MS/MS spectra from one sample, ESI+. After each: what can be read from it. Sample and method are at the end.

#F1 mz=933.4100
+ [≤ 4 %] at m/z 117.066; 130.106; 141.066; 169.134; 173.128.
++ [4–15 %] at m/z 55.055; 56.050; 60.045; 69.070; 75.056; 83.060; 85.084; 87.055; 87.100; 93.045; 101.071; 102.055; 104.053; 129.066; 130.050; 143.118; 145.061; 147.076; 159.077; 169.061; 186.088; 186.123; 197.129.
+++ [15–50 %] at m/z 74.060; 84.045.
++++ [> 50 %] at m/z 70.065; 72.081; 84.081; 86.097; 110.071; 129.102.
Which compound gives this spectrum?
By mass alone: 145.061 C5H9N2O3+, 143.118 C7H15N2O+, 130.050 C5H8NO3+, 129.102 C6H13N2O+, 110.071 C5H8N3+, 101.071 C4H9N2O+, 87.055 C3H7N2O+, 86.097 C5H12N+, 84.081 C5H10N+, 84.045 C4H6NO+, 83.060 C4H7N2+, 75.056 C2H7N2O+, 74.060 C3H8NO+, 72.081 C4H10N+, 70.065 C4H8N+, 69.070 C5H9+, 60.045 C2H6NO+, 56.050 C3H6N+, 55.055 C4H7+. Commonly read as 110.071 (histidine immonium), 86.097 (leucine or isoleucine immonium), 84.081 (lysine or pipecolate immonium), though other structures fit. Retention 217 s.

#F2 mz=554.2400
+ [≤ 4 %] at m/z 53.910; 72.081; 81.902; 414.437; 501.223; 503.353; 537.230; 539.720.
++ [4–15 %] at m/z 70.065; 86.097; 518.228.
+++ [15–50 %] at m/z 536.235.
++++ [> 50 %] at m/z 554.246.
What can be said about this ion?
By mass alone: 86.097 C5H12N+, 72.081 C4H10N+, 70.065 C4H8N+. Commonly read as 86.097 (leucine or isoleucine immonium), 70.065 (proline immonium), though other structures fit. Retention 229 s.

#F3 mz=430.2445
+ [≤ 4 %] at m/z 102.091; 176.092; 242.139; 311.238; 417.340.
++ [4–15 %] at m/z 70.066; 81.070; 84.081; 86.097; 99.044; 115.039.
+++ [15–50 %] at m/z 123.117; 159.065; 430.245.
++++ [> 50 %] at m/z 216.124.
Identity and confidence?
Likely COC(=O)CCC(=O)OCCN1C(C)(C)CC(OC(=O)CCC(=O)OC)CC1(C)C (C21H35NO8, [M+H]+). Class: Carboxylic acids and derivatives. Confidence 0.77. Retention 184 s.
Peak assignments: 70.066 = C4H8N+; 81.070 = C6H9+; 84.081 = C5H10N+ tetrahydropyridinium (piperidine type); 86.097 = C5H12N+; 99.044 = C5H7O2+; 115.039 = C5H7O3+ (*C(=O)CCC(=O)OC); 123.117 = C9H15+; 159.065 = C7H11O4+ (*CCOC(=O)CCC(=O)OC); 216.124 = C10H18NO4+; 430.245 = C21H36NO8+ (precursor)
Chance of each structure for C21H35NO8 [M+H]+: 0.77 COC(=O)CCC(=O)OCCN1C(C)(C)CC(OC(=O)CCC(=O)OC)CC1(C)C; 0.23 none of these

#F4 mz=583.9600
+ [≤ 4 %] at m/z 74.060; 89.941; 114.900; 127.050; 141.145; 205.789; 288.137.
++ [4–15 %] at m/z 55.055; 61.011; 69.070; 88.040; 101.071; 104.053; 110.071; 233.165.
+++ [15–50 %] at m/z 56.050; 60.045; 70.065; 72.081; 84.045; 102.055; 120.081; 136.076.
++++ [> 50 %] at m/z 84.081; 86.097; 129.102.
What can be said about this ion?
By mass alone: 136.076 C8H10NO+, 129.102 C6H13N2O+, 120.081 C8H10N+, 110.071 C5H8N3+, 102.055 C4H8NO2+, 101.071 C4H9N2O+, 88.040 C3H6NO2+, 86.097 C5H12N+, 84.081 C5H10N+, 84.045 C4H6NO+, 72.081 C4H10N+, 70.065 C4H8N+, 69.070 C5H9+, 60.045 C2H6NO+, 56.050 C3H6N+, 55.055 C4H7+. Commonly read as 136.076 (tyrosine immonium), 120.081 (phenylalanine immonium), 86.097 (leucine or isoleucine immonium), though other structures fit. Retention 230 s.

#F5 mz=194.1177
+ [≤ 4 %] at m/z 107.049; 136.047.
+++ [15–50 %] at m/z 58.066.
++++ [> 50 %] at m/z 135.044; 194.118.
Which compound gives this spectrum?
[M]+ of C11H16NO2; best candidate, uncertain: (4-carboxyphenyl)methyl-trimethylazanium, C[N+](C)(C)Cc1ccc(C(=O)O)cc1. Confidence 0.58. Retention 215 s.
Peak assignments: 58.066 = C3H8N+; 107.049 = C7H7O+; 135.044 = C8H7O2+; 194.118 = C11H16NO2+ (precursor)
Chance of each structure for C11H16NO2 [M]+: 0.58 (4-carboxyphenyl)methyl-trimethylazanium, C[N+](C)(C)Cc1ccc(C(=O)O)cc1; 0.06 (3-carboxyphenyl)methyl-trimethylazanium, C[N+](C)(C)Cc1cccc(C(=O)O)c1; 0.36 none of these

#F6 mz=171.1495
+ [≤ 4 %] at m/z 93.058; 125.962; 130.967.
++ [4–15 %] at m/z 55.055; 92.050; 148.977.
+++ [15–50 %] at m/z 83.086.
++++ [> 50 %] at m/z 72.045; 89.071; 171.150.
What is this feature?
Ion C9H19N2O+, likely [M+H]+ of C9H18N2O; structure open. Confidence 0.90. Retention 186 s.
Peak assignments: 55.055 = C4H7+; 72.045 = C3H6NO+; 83.086 = C6H11+; 89.071 = C3H9N2O+; 92.050 = C6H6N+; 171.150 = C9H19N2O+ (precursor)
Chance of each structure for C9H18N2O [M+H]+: 0.28 3-Cyclohexyl-1,1-dimethylurea, CN(C)C(=O)NC1CCCCC1; 0.72 none of these

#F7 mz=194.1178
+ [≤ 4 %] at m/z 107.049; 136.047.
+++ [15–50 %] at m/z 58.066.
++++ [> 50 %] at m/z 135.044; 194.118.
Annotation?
[M]+ of C11H16NO2; best candidate, uncertain: (4-carboxyphenyl)methyl-trimethylazanium, C[N+](C)(C)Cc1ccc(C(=O)O)cc1. Confidence 0.58. Retention 184 s.
Peak assignments: 58.066 = C3H8N+; 107.049 = C7H7O+; 135.044 = C8H7O2+; 194.118 = C11H16NO2+ (precursor)
Chance of each structure for C11H16NO2 [M]+: 0.58 (4-carboxyphenyl)methyl-trimethylazanium, C[N+](C)(C)Cc1ccc(C(=O)O)cc1; 0.06 (3-carboxyphenyl)methyl-trimethylazanium, C[N+](C)(C)Cc1cccc(C(=O)O)c1; 0.36 none of these

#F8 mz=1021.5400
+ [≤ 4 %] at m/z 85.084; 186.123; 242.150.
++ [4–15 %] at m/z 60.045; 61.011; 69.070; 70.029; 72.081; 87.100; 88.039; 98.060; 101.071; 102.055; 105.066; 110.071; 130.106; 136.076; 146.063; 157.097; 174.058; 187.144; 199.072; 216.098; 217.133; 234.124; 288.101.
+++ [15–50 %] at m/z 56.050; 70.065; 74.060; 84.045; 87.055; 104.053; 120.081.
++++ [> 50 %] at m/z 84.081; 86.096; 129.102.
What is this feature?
By mass alone: 136.076 C8H10NO+, 129.102 C6H13N2O+, 120.081 C8H10N+, 110.071 C5H8N3+, 105.066 C3H9N2O2+, 102.055 C4H8NO2+, 101.071 C4H9N2O+, 98.060 C5H8NO+, 87.055 C3H7N2O+, 86.096 C5H12N+, 84.081 C5H10N+, 84.045 C4H6NO+, 74.060 C3H8NO+, 72.081 C4H10N+, 70.065 C4H8N+, 69.070 C5H9+, 60.045 C2H6NO+, 56.050 C3H6N+. Commonly read as 120.081 (phenylalanine immonium), 86.096 (leucine or isoleucine immonium), 84.081 (lysine or pipecolate immonium), though other structures fit. Retention 242 s.

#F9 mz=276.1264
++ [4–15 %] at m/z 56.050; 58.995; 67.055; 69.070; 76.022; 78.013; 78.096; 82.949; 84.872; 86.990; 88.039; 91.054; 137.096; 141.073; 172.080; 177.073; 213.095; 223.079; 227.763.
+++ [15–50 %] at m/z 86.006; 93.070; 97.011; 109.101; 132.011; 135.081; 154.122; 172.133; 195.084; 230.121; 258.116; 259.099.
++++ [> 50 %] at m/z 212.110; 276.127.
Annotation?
[M+H]+ of C12H21NO4S; best candidate, uncertain: 2-(7-carboxyheptyl)-1,3-thiazolidine-4-carboxylic acid, O=C(O)CCCCCCCC1NC(C(=O)O)CS1. Class: Carboxylic acids and derivatives. Confidence 0.67. Retention 167 s.
Peak assignments: 56.050 = C3H6N+; 58.995 = C2H3S+; 67.055 = C5H7+; 69.070 = C5H9+; 76.022 = C2H6NS+; 86.006 = C3H4NS+; 86.990 = C3H3OS+; 88.039 = C3H6NO2+; 91.054 = C7H7+; 93.070 = C7H9+; 97.011 = C5H5S+; 109.101 = C8H13+; 132.011 = C4H6NO2S+; 135.081 = C9H11O+; 137.096 = C9H13O+; 141.073 = C8H13S+; 154.122 = C9H16NO+; 172.080 = C8H14NOS+; 172.133 = C9H18NO2+; 177.073 = C11H13S+; 195.084 = C11H15OS+; 212.110 = C11H18NOS+; 213.095 = C11H17O2S+; 223.079 = C12H15O2S+; 230.121 = C11H20NO2S+; 258.116 = C12H20NO3S+; 259.099 = C12H19O4S+; 276.127 = C12H22NO4S+ (precursor)
Chance of each structure for C12H21NO4S [M+H]+: 0.67 2-(7-carboxyheptyl)-1,3-thiazolidine-4-carboxylic acid, O=C(O)CCCCCCCC1NC(C(=O)O)CS1; 0.33 none of these

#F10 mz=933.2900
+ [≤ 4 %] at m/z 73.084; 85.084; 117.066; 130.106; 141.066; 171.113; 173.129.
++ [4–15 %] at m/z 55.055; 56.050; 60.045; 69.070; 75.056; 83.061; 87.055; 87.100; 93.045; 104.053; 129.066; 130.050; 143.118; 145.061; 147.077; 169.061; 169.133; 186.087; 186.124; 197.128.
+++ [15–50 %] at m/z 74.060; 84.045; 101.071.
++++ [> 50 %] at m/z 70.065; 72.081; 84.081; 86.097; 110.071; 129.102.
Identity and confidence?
By mass alone: 145.061 C5H9N2O3+, 143.118 C7H15N2O+, 130.050 C5H8NO3+, 129.102 C6H13N2O+, 129.066 C5H9N2O2+, 110.071 C5H8N3+, 101.071 C4H9N2O+, 87.055 C3H7N2O+, 86.097 C5H12N+, 84.081 C5H10N+, 84.045 C4H6NO+, 83.061 C4H7N2+, 75.056 C2H7N2O+, 74.060 C3H8NO+, 72.081 C4H10N+, 70.065 C4H8N+, 69.070 C5H9+, 60.045 C2H6NO+, 56.050 C3H6N+, 55.055 C4H7+. Commonly read as 110.071 (histidine immonium), 86.097 (leucine or isoleucine immonium), 84.081 (lysine or pipecolate immonium), though other structures fit. Retention 210 s.

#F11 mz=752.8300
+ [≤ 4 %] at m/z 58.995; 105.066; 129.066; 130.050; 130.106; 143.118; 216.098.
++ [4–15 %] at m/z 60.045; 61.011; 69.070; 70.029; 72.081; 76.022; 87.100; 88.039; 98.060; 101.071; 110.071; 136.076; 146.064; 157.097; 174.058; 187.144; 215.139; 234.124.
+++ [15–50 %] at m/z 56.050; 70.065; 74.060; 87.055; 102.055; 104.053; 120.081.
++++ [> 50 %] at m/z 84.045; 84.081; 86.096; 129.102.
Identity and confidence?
By mass alone: 157.097 C7H13N2O2+, 136.076 C8H10NO+, 129.102 C6H13N2O+, 120.081 C8H10N+, 110.071 C5H8N3+, 102.055 C4H8NO2+, 101.071 C4H9N2O+, 88.039 C3H6NO2+, 87.055 C3H7N2O+, 86.096 C5H12N+, 84.081 C5H10N+, 84.045 C4H6NO+, 74.060 C3H8NO+, 72.081 C4H10N+, 70.065 C4H8N+, 69.070 C5H9+, 60.045 C2H6NO+, 56.050 C3H6N+. Commonly read as 120.081 (phenylalanine immonium), 86.096 (leucine or isoleucine immonium), 84.081 (lysine or pipecolate immonium), though other structures fit. Retention 242 s.

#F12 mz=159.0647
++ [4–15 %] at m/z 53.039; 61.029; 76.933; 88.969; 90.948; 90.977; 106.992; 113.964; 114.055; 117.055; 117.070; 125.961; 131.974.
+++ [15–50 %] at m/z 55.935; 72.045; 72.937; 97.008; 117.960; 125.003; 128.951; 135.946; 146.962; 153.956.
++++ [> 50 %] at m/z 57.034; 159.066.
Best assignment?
Ion formula probably C7H11O4+. Retention 211 s.

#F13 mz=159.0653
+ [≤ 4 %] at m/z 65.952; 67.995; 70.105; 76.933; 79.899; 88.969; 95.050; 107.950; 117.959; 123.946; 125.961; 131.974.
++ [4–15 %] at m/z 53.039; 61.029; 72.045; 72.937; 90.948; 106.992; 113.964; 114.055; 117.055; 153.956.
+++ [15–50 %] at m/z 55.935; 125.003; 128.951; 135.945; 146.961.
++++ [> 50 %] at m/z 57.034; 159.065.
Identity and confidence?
Ion formula probably C7H11O4+. Retention 181 s.

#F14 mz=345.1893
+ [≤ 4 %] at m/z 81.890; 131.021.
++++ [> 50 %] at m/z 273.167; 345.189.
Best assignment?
Ion formula probably C15H30NaO7+. This ion alone may not settle the call. Confidence 0.73. Retention 203 s.
Peak assignments: 273.167 = C12H26NaO5+; 345.189 = C15H30NaO7+ (precursor)

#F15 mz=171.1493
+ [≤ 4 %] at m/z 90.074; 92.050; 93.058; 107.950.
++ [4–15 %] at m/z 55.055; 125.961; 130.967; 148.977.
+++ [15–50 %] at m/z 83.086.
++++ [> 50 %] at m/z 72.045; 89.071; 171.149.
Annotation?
Ion C9H19N2O+, likely [M+H]+ of C9H18N2O; structure open. Confidence 0.90. Retention 217 s.
Peak assignments: 55.055 = C4H7+; 72.045 = C3H6NO+; 83.086 = C6H11+; 89.071 = C3H9N2O+; 171.149 = C9H19N2O+ (precursor)
Chance of each structure for C9H18N2O [M+H]+: 0.28 3-Cyclohexyl-1,1-dimethylurea, CN(C)C(=O)NC1CCCCC1; 0.72 none of these

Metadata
Organism: Mus musculus
Acquired on: Q Exactive
Preparation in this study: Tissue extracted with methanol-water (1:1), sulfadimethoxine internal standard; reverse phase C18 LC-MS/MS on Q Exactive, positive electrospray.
Material: liver
Method: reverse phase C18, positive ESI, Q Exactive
Extract: methanol-water (1:1)
Title: ABX 3D Mouse Plates 1-16
Keywords: 3DMouse
